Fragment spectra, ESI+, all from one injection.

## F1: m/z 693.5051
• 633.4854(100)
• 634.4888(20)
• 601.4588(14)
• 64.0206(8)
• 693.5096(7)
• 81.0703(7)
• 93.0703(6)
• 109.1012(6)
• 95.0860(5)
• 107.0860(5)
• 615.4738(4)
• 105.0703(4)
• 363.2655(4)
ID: By mass alone: 109.1012 C8H13+, 95.0860 C7H11+, 93.0703 C7H9+, 81.0703 C6H9+. No formula scored well. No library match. tR 491 s.

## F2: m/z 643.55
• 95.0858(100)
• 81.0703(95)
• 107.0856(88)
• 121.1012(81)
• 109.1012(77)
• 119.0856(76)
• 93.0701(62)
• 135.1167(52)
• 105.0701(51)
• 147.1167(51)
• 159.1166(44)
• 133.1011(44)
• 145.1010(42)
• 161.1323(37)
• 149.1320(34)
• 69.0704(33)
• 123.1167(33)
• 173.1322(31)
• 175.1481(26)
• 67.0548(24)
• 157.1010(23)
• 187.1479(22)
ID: By mass alone: 173.1322 C13H17+, 161.1323 C12H17+, 159.1166 C12H15+, 157.1010 C12H13+, 149.1320 C11H17+, 123.1167 C9H15+, 119.0856 C9H11+, 109.1012 C8H13+, 107.0856 C8H11+, 105.0701 C8H9+, 95.0858 C7H11+, 93.0701 C7H9+, 81.0703 C6H9+, 69.0704 C5H9+, 67.0548 C5H7+. No formula scored well. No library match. tR 492 s.

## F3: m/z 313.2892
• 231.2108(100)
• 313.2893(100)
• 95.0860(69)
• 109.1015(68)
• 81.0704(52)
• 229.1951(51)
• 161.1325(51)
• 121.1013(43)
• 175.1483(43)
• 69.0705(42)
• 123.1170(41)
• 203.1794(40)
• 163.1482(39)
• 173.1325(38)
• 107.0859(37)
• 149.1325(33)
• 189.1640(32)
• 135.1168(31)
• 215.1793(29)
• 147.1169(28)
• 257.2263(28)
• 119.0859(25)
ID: By mass alone: 173.1325 C13H17+, 163.1482 C12H19+, 161.1325 C12H17+, 149.1325 C11H17+, 123.1170 C9H15+, 119.0859 C9H11+, 109.1015 C8H13+, 107.0859 C8H11+, 95.0860 C7H11+, 81.0704 C6H9+, 69.0705 C5H9+. No formula scored well. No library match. tR 494 s.

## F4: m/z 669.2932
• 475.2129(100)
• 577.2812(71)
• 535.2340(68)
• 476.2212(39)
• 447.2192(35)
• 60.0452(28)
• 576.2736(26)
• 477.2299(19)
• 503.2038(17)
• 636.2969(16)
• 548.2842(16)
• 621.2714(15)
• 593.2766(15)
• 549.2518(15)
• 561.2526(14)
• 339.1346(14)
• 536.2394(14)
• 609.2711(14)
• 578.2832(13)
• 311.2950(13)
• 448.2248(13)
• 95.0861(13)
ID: By mass alone: 95.0861 C7H11+. No formula scored well. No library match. tR 495 s.

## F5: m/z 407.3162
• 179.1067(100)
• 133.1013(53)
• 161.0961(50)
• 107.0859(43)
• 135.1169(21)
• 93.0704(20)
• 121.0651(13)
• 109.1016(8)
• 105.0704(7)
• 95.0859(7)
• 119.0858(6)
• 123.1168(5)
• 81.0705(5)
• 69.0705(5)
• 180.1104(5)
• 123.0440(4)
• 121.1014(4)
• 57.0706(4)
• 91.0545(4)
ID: By mass alone: 123.1168 C9H15+, 121.0651 C8H9O+, 119.0858 C9H11+, 109.1016 C8H13+, 107.0859 C8H11+, 105.0704 C8H9+, 95.0859 C7H11+, 93.0704 C7H9+, 81.0705 C6H9+. No formula scored well. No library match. tR 495 s.

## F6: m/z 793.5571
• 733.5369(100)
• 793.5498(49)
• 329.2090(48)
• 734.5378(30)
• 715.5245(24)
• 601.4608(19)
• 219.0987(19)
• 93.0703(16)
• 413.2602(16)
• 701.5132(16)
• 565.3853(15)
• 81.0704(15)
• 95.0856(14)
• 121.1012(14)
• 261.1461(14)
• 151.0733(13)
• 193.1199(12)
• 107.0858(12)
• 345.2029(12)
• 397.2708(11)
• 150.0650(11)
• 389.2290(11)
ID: By mass alone: 107.0858 C8H11+, 95.0856 C7H11+, 93.0703 C7H9+, 81.0704 C6H9+. No formula scored well. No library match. tR 496 s.

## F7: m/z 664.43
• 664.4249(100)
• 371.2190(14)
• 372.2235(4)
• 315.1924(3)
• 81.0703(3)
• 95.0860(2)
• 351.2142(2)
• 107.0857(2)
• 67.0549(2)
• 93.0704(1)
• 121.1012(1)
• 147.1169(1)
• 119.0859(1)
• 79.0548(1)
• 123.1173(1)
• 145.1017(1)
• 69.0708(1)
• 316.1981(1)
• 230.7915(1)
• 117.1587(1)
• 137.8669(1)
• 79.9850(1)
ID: By mass alone: 123.1173 C9H15+, 119.0859 C9H11+, 107.0857 C8H11+, 95.0860 C7H11+, 93.0704 C7H9+, 81.0703 C6H9+, 79.0548 C6H7+, 67.0549 C5H7+. No formula scored well. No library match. tR 497 s.

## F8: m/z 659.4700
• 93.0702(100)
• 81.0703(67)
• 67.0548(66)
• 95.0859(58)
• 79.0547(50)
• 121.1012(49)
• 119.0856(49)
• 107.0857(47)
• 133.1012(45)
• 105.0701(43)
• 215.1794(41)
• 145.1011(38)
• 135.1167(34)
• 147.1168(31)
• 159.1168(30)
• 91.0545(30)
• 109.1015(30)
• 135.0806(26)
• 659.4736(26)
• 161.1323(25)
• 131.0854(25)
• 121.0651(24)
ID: By mass alone: 161.1323 C12H17+, 159.1168 C12H15+, 135.0806 C9H11O+, 131.0854 C10H11+, 121.0651 C8H9O+, 119.0856 C9H11+, 109.1015 C8H13+, 107.0857 C8H11+, 105.0701 C8H9+, 95.0859 C7H11+, 93.0702 C7H9+, 91.0545 C7H7+, 81.0703 C6H9+, 79.0547 C6H7+, 67.0548 C5H7+. Often a marker: 91.0545 (benzyl or tropylium); isomers are possible. No formula scored well. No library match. tR 497 s.

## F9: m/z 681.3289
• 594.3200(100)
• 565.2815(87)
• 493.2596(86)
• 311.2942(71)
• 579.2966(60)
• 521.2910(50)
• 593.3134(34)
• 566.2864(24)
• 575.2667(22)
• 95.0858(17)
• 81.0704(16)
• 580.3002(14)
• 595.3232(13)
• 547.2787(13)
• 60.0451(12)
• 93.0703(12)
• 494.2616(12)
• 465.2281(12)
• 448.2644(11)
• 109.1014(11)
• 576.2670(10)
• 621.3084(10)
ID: By mass alone: 109.1014 C8H13+, 95.0858 C7H11+, 93.0703 C7H9+, 81.0704 C6H9+, 60.0451 C2H6NO+. No formula scored well. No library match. tR 499 s.

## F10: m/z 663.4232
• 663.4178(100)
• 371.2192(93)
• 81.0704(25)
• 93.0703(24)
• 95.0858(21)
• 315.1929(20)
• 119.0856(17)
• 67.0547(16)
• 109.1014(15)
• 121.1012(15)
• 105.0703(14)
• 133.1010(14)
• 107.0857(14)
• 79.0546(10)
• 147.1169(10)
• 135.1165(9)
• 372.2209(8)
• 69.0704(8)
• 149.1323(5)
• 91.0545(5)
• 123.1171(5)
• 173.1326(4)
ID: By mass alone: 149.1323 C11H17+, 119.0856 C9H11+, 109.1014 C8H13+, 107.0857 C8H11+, 105.0703 C8H9+, 95.0858 C7H11+, 93.0703 C7H9+, 91.0545 C7H7+, 81.0704 C6H9+, 79.0546 C6H7+, 69.0704 C5H9+, 67.0547 C5H7+. No formula scored well. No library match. tR 500 s.

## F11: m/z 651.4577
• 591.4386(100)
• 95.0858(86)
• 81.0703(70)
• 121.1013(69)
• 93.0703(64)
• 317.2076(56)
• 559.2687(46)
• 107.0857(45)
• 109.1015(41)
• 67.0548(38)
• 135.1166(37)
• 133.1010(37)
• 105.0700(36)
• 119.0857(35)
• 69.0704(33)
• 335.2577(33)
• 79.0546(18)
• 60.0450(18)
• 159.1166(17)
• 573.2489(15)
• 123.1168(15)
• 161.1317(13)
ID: By mass alone: 159.1166 C12H15+, 123.1168 C9H15+, 119.0857 C9H11+, 109.1015 C8H13+, 107.0857 C8H11+, 105.0700 C8H9+, 95.0858 C7H11+, 93.0703 C7H9+, 81.0703 C6H9+, 79.0546 C6H7+, 69.0704 C5H9+, 67.0548 C5H7+, 60.0450 C2H6NO+. No formula scored well. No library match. tR 502 s.

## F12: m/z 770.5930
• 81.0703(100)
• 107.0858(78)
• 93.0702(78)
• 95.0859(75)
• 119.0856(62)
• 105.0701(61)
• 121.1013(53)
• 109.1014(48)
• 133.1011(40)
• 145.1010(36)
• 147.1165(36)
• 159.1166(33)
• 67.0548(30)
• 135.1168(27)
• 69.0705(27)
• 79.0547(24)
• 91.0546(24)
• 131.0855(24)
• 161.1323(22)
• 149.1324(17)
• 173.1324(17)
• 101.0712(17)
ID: By mass alone: 173.1324 C13H17+, 161.1323 C12H17+, 159.1166 C12H15+, 149.1324 C11H17+, 131.0855 C10H11+, 119.0856 C9H11+, 109.1014 C8H13+, 107.0858 C8H11+, 105.0701 C8H9+, 101.0712 C4H9N2O+, 95.0859 C7H11+, 93.0702 C7H9+, 91.0546 C7H7+, 81.0703 C6H9+, 79.0547 C6H7+, 69.0705 C5H9+, 67.0548 C5H7+. Often a marker: 91.0546 (benzyl or tropylium); isomers are possible. No formula scored well. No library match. tR 503 s.

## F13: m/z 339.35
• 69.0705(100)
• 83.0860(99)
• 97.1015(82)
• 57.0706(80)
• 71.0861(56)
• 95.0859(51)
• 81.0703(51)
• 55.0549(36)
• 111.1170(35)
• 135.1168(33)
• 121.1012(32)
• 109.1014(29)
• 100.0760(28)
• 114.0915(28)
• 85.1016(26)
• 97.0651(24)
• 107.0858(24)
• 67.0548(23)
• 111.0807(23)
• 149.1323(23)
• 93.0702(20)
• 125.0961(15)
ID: By mass alone: 125.0961 C8H13O+, 114.0915 C6H12NO+, 111.1170 C8H15+, 111.0807 C7H11O+, 109.1014 C8H13+, 107.0858 C8H11+, 100.0760 C5H10NO+, 97.1015 C7H13+, 97.0651 C6H9O+, 95.0859 C7H11+, 93.0702 C7H9+, 85.1016 C6H13+, 83.0860 C6H11+, 81.0703 C6H9+, 71.0861 C5H11+, 69.0705 C5H9+, 67.0548 C5H7+, 57.0706 C4H9+, 55.0549 C4H7+. No formula scored well. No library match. tR 503 s.

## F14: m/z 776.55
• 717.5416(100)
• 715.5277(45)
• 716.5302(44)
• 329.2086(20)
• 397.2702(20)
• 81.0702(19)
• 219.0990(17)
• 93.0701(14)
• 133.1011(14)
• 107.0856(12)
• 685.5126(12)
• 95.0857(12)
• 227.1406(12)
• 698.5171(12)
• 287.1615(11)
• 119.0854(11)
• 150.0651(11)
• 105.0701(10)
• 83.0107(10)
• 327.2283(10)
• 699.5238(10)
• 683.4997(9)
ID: By mass alone: 119.0854 C9H11+, 107.0856 C8H11+, 105.0701 C8H9+, 95.0857 C7H11+, 93.0701 C7H9+, 81.0702 C6H9+. No formula scored well. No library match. tR 503 s.

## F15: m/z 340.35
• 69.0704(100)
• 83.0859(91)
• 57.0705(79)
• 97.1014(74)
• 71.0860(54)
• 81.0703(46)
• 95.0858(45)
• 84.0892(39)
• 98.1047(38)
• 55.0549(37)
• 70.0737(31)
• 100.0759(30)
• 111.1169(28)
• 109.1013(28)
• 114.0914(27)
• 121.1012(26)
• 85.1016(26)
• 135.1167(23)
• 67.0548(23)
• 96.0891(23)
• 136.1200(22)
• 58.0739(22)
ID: By mass alone: 114.0914 C6H12NO+, 111.1169 C8H15+, 109.1013 C8H13+, 100.0759 C5H10NO+, 97.1014 C7H13+, 95.0858 C7H11+, 85.1016 C6H13+, 83.0859 C6H11+, 81.0703 C6H9+, 71.0860 C5H11+, 69.0704 C5H9+, 67.0548 C5H7+, 57.0705 C4H9+, 55.0549 C4H7+. No formula scored well. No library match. tR 504 s.

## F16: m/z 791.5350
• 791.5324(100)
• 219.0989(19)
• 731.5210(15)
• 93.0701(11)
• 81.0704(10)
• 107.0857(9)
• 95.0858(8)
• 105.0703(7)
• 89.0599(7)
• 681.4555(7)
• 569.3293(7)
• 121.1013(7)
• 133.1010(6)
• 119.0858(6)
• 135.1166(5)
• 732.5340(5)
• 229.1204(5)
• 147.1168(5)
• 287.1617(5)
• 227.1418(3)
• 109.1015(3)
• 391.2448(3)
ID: By mass alone: 119.0858 C9H11+, 109.1015 C8H13+, 107.0857 C8H11+, 105.0703 C8H9+, 95.0858 C7H11+, 93.0701 C7H9+, 89.0599 C4H9O2+, 81.0704 C6H9+. Often a marker: 89.0599 (polyethylene glycol unit); isomers are possible. No formula scored well. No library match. tR 504 s.

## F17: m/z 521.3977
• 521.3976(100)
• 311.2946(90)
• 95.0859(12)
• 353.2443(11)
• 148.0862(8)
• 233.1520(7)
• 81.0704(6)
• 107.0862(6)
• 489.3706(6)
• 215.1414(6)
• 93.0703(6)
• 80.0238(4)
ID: By mass alone: 107.0862 C8H11+, 95.0859 C7H11+, 93.0703 C7H9+, 81.0704 C6H9+. No formula scored well. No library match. tR 504 s.

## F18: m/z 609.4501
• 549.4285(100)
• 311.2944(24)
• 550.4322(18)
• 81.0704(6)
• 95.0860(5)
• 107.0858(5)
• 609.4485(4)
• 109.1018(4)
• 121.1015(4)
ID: By mass alone: 81.0704 C6H9+. No formula scored well. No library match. tR 505 s.

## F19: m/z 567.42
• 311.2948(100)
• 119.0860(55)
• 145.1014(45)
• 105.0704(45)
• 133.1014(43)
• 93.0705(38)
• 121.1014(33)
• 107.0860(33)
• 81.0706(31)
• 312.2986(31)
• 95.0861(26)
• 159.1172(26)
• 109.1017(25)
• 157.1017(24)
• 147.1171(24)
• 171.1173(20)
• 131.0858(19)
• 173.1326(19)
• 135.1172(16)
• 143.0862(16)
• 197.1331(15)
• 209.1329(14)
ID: By mass alone: 173.1326 C13H17+, 171.1173 C13H15+, 159.1172 C12H15+, 157.1017 C12H13+, 143.0862 C11H11+, 131.0858 C10H11+, 119.0860 C9H11+, 109.1017 C8H13+, 107.0860 C8H11+, 105.0704 C8H9+, 95.0861 C7H11+, 93.0705 C7H9+, 81.0706 C6H9+. No formula scored well. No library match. tR 505 s.

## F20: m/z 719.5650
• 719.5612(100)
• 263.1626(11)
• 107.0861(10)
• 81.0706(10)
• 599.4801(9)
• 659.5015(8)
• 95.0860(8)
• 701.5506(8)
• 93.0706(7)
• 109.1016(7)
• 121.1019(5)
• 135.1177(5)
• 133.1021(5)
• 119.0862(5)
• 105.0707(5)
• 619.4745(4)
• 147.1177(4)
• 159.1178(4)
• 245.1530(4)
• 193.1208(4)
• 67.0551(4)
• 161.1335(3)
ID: By mass alone: 119.0862 C9H11+, 109.1016 C8H13+, 107.0861 C8H11+, 95.0860 C7H11+, 93.0706 C7H9+. No formula scored well. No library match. tR 505 s.

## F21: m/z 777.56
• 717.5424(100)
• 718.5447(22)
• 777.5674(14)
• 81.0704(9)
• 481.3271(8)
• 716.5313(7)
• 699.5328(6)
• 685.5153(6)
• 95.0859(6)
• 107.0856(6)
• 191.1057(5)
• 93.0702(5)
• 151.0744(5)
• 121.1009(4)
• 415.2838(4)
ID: By mass alone: 107.0856 C8H11+, 95.0859 C7H11+, 81.0704 C6H9+. No formula scored well. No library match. tR 507 s.

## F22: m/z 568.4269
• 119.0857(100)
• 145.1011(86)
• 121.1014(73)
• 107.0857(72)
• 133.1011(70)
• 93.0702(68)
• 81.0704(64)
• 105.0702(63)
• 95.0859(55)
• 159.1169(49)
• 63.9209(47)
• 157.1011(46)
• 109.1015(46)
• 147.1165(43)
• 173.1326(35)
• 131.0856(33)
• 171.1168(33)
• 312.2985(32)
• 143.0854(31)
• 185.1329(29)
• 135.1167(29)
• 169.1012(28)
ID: By mass alone: 173.1326 C13H17+, 171.1168 C13H15+, 169.1012 C13H13+, 159.1169 C12H15+, 157.1011 C12H13+, 143.0854 C11H11+, 131.0856 C10H11+, 119.0857 C9H11+, 109.1015 C8H13+, 107.0857 C8H11+, 105.0702 C8H9+, 95.0859 C7H11+, 93.0702 C7H9+, 81.0704 C6H9+. No formula scored well. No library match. tR 507 s.

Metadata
Source: Euphorbiaceae
Mass spectrometer: Q-Exactive Plus
Preparation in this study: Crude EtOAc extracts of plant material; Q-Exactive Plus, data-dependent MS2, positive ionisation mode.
Method: Q-Exactive Plus, ddMS2, positive mode
Extract: ethyl acetate
Material: plant crude extract
Setting: New Caledonia
Dataset: New Caledonian Euphorbiaceae part1
